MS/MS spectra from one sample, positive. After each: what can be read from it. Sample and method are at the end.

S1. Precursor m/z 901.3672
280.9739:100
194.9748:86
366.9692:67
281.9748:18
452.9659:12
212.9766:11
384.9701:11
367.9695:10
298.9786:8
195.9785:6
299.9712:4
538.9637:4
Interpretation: [M+Na]+ of C40H62O21, probably CC(O)CC(=O)OC(C)CC(=O)OC(C)CC(=O)OC(C)CC(=O)OC(C)CC(=O)OC(C)CC(=O)OC(C)CC(=O)OC(C)CC(=O)OC(C)CC(=O)OC(C)CC(=O)O. Likely class: Carboxylic acids and derivatives. A better scan would help confirm this. (p = 0.72). Elutes at 2.2 min.
Chance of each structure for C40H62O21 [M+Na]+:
CC(O)CC(=O)OC(C)CC(=O)OC(C)CC(=O)OC(C)CC(=O)OC(C)CC(=O)OC(C)CC(=O)OC(C)CC(=O)OC(C)CC(=O)OC(C)CC(=O)OC(C)CC(=O)O (0.72)
not listed (0.28)

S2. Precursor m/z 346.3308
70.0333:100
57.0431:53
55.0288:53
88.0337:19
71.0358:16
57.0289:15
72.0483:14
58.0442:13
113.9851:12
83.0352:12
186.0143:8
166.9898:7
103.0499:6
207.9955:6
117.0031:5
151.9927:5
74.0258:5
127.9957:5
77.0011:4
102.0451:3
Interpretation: Tentative composition C20H44NO3+. A better scan would help confirm this. Some main peaks are unassigned, so the spectrum may be mixed. Elutes at 2.2 min.

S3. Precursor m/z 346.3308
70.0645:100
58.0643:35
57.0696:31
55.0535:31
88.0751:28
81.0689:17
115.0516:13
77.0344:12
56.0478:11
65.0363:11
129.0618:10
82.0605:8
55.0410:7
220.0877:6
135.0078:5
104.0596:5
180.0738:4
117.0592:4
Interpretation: C20H44NO3+; most likely C20H43NO3 as [M+H]+. No structure assigned. (p = 0.84). Elutes at 2.2 min.
Peak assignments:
55.0535 C4H7+
56.0478 C3H6N+
57.0696 C4H9+
58.0643 C3H8N+
70.0645 C4H8N+
81.0689 C6H9+
88.0751 C4H10NO+
Chance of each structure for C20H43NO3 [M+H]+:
2-[2-(2-hydroxyethoxy)ethyl-tetradecylamino]ethanol, CCCCCCCCCCCCCCN(CCO)CCOCCO (0.44)
2-[2-hydroxyethyl(2-tetradecoxyethyl)amino]ethanol, CCCCCCCCCCCCCCOCCN(CCO)CCO (0.25)
not listed (0.31)

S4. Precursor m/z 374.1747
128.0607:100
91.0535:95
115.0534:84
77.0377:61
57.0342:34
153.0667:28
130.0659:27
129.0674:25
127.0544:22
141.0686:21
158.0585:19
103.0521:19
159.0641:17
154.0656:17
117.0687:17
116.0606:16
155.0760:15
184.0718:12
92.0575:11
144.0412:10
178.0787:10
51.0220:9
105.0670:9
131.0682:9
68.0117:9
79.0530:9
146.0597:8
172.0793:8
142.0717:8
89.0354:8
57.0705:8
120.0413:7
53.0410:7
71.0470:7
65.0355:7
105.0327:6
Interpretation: Small ions: 127.0544 C10H7+, 68.0117 C3H2NO+, 57.0705 C4H9+, 57.0342 C3H5O+. Elutes at 2.2 min.

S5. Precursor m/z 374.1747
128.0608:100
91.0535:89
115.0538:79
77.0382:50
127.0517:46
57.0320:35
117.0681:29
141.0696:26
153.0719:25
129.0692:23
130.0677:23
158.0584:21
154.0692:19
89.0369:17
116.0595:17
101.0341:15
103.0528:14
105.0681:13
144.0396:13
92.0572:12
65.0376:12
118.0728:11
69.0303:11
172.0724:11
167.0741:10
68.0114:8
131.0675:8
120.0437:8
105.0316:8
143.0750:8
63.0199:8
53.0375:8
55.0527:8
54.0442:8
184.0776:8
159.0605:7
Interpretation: Small ions: 141.0696 C11H9+, 68.0114 C3H2NO+, 57.0320 C3H5O+, 55.0527 C4H7+. Elutes at 2.3 min.

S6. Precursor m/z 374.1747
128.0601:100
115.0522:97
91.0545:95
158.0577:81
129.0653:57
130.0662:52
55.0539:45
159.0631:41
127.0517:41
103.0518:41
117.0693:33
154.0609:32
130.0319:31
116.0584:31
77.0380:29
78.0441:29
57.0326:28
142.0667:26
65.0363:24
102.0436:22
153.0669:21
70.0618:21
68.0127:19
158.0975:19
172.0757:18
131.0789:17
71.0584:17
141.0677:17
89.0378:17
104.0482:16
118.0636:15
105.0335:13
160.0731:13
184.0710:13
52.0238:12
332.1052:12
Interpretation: Small ions: 91.0545 C7H7+, 68.0127 C3H2NO+, 57.0326 C3H5O+, 55.0539 C4H7+. Elutes at 2.3 min.

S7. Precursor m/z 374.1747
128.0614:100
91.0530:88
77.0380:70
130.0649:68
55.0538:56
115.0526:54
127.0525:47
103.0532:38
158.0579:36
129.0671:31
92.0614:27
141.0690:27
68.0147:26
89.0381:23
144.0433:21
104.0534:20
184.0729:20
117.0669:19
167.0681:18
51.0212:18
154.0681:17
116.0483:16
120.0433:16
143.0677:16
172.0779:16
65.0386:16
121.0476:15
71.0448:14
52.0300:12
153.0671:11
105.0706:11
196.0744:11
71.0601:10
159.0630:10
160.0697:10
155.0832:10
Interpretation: Small ions: 130.0649 C9H8N+, 71.0601 C3H7N2+, 65.0386 C5H5+, 55.0538 C4H7+. Elutes at 2.3 min.

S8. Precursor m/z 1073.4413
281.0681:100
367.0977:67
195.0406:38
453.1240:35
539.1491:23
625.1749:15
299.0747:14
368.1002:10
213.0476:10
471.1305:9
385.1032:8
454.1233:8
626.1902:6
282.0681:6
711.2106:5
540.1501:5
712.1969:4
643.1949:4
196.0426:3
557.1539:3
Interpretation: C48H74NaO25+; most likely C48H74O25 as [M+Na]+. No structure assigned. Likely class: Carboxylic acids and derivatives. A better scan would help confirm this. (p = 0.85). Elutes at 2.3 min.
Peak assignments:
195.0406 C11H8NaO2+
Chance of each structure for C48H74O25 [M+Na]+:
CC(O)CC(=O)OC(C)CC(=O)OC(C)CC(=O)OC(C)CC(=O)OC(C)CC(=O)OC(C)CC(=O)OC(C)CC(=O)OC(C)CC(=O)OC(C)CC(=O)OC(C)CC(=O)OC(C)CC(=O)OC(C)CC(=O)O (in silico) (0.18)
not listed (0.82)

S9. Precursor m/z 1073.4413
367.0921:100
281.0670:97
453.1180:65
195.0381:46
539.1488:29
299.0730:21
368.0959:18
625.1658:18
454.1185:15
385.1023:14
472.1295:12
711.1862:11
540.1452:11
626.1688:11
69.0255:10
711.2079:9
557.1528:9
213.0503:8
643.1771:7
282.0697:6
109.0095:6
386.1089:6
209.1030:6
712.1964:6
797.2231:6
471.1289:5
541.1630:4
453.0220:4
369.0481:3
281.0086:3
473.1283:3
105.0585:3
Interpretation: C48H74NaO25+; most likely C48H74O25 as [M+Na]+. No structure assigned. Likely class: Carboxylic acids and derivatives. A better scan would help confirm this. (p = 0.85). Elutes at 2.3 min.
Peak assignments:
209.1030 C8H17O6+
213.0503 C11H10NaO3+
281.0670 C13H13O7+
643.1771 C26H36NaO17+
797.2231 C30H46NaO23+
Chance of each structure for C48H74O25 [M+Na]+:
CC(O)CC(=O)OC(C)CC(=O)OC(C)CC(=O)OC(C)CC(=O)OC(C)CC(=O)OC(C)CC(=O)OC(C)CC(=O)OC(C)CC(=O)OC(C)CC(=O)OC(C)CC(=O)OC(C)CC(=O)OC(C)CC(=O)O (in silico) (0.18)
not listed (0.82)

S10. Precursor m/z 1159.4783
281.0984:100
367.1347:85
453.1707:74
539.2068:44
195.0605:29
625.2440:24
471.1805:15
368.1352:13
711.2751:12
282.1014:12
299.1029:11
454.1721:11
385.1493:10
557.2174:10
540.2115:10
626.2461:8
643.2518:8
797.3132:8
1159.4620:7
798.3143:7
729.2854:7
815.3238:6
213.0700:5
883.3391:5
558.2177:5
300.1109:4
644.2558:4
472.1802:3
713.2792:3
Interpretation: C52H80NaO27+; most likely C52H80O27 as [M+Na]+. No structure assigned. (p = 0.83). Elutes at 2.3 min.
Peak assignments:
195.0605 C8H12NaO4+
213.0700 C17H9+
1159.4620 C52H80NaO27+ precursor
Chance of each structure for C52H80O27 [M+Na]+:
CC(O)CC(=O)OC(C)CC(=O)OC(C)CC(=O)OC(C)CC(=O)OC(C)CC(=O)OC(C)CC(=O)OC(C)CC(=O)OC(C)CC(=O)OC(C)CC(=O)OC(C)CC(=O)OC(C)CC(=O)OC(C)CC(=O)OC(C)CC(=O)O (in silico) (0.18)
not listed (0.82)

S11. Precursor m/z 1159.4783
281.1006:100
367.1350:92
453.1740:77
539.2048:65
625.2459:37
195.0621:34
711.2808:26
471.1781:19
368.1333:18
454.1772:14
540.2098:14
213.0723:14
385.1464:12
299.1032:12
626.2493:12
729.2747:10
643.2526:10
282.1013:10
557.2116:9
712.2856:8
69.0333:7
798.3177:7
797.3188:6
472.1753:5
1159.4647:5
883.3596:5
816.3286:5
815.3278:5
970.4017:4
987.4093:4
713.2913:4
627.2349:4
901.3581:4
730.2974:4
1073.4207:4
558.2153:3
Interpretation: C52H80NaO27+; most likely C52H80O27 as [M+Na]+. No structure assigned. (p = 0.83). Elutes at 2.3 min.
Peak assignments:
69.0333 C4H5O+
195.0621 C8H12NaO4+
213.0723 C8H14NaO5+
713.2913 C32H50NaO16+
1159.4647 C52H80NaO27+ precursor
Chance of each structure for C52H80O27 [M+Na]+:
CC(O)CC(=O)OC(C)CC(=O)OC(C)CC(=O)OC(C)CC(=O)OC(C)CC(=O)OC(C)CC(=O)OC(C)CC(=O)OC(C)CC(=O)OC(C)CC(=O)OC(C)CC(=O)OC(C)CC(=O)OC(C)CC(=O)OC(C)CC(=O)O (in silico) (0.18)
not listed (0.82)

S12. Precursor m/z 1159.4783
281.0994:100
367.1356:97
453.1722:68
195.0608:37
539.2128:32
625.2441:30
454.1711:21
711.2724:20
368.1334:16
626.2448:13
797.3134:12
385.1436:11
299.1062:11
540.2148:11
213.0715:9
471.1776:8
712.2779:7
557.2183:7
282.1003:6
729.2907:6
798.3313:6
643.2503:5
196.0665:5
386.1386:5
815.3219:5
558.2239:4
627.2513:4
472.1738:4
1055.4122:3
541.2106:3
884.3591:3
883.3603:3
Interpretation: C52H80NaO27+; most likely C52H80O27 as [M+Na]+. No structure assigned. (p = 0.83). Elutes at 2.4 min.
Peak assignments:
195.0608 C8H12NaO4+
213.0715 C8H14NaO5+
643.2503 C28H44NaO15+
Chance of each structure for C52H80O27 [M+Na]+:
CC(O)CC(=O)OC(C)CC(=O)OC(C)CC(=O)OC(C)CC(=O)OC(C)CC(=O)OC(C)CC(=O)OC(C)CC(=O)OC(C)CC(=O)OC(C)CC(=O)OC(C)CC(=O)OC(C)CC(=O)OC(C)CC(=O)OC(C)CC(=O)O (in silico) (0.18)
not listed (0.82)

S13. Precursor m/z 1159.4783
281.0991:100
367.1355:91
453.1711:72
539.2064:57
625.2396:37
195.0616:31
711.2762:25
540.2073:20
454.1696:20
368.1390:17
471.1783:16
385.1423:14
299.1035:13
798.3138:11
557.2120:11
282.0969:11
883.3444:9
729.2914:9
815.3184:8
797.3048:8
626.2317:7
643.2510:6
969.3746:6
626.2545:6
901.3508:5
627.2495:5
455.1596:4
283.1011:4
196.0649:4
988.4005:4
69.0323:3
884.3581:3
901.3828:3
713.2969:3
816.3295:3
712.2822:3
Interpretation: C52H80NaO27+; most likely C52H80O27 as [M+Na]+. No structure assigned. (p = 0.83). Elutes at 2.4 min.
Peak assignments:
195.0616 C8H12NaO4+
Chance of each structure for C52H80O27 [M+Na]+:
CC(O)CC(=O)OC(C)CC(=O)OC(C)CC(=O)OC(C)CC(=O)OC(C)CC(=O)OC(C)CC(=O)OC(C)CC(=O)OC(C)CC(=O)OC(C)CC(=O)OC(C)CC(=O)OC(C)CC(=O)OC(C)CC(=O)OC(C)CC(=O)O (in silico) (0.18)
not listed (0.82)

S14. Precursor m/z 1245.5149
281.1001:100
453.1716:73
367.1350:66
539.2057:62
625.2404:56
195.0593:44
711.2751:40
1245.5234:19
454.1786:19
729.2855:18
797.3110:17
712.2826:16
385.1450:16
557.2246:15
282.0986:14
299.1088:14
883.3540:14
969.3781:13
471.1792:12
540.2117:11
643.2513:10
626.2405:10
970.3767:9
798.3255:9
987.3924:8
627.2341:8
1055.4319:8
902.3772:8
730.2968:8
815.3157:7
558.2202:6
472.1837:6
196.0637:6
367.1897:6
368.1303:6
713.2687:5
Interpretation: C56H86NaO29+; most likely C56H86O29 as [M+Na]+. No structure assigned. (p = 0.90). Elutes at 2.4 min.
Chance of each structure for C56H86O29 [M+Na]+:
CC(O)CC(=O)OC(C)CC(=O)OC(C)CC(=O)OC(C)CC(=O)OC(C)CC(=O)OC(C)CC(=O)OC(C)CC(=O)OC(C)CC(=O)OC(C)CC(=O)OC(C)CC(=O)OC(C)CC(=O)OC(C)CC(=O)OC(C)CC(=O)OC(C)CC(=O)O (in silico) (0.22)
not listed (0.78)

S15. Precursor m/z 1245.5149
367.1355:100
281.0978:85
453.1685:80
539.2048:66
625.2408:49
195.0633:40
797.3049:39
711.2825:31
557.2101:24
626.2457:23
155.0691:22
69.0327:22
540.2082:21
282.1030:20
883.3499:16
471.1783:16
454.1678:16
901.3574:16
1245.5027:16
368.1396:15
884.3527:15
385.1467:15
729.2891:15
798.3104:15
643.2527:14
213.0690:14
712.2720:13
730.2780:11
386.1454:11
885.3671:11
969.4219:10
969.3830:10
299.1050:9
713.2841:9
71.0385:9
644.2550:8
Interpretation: C56H86NaO29+; most likely C56H86O29 as [M+Na]+. No structure assigned. (p = 0.89). Elutes at 2.4 min.
Peak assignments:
69.0327 C4H5O+
155.0691 C8H11O3+
213.0690 C17H9+
1245.5027 C56H86NaO29+ precursor
Chance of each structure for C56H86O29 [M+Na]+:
CC(O)CC(=O)OC(C)CC(=O)OC(C)CC(=O)OC(C)CC(=O)OC(C)CC(=O)OC(C)CC(=O)OC(C)CC(=O)OC(C)CC(=O)OC(C)CC(=O)OC(C)CC(=O)OC(C)CC(=O)OC(C)CC(=O)OC(C)CC(=O)OC(C)CC(=O)O (in silico) (0.22)
not listed (0.78)

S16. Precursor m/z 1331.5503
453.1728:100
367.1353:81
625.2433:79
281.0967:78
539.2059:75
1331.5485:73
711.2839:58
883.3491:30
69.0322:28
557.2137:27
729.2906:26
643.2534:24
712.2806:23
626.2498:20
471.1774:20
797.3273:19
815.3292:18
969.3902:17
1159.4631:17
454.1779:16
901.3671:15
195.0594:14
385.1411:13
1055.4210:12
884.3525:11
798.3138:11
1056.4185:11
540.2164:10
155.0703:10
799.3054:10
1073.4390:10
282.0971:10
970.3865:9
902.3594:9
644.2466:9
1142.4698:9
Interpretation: Tentative composition C60H92NaO31+. (p = 0.71). Elutes at 2.4 min.
Peak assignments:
155.0703 C8H11O3+
1331.5485 C60H92NaO31+ precursor

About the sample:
Organism: Antarctic bacteria
Instrument: Agilent QTOF
Sample metadata: medium: IMA; treatment: lipopolysaccharide (LPS)
Data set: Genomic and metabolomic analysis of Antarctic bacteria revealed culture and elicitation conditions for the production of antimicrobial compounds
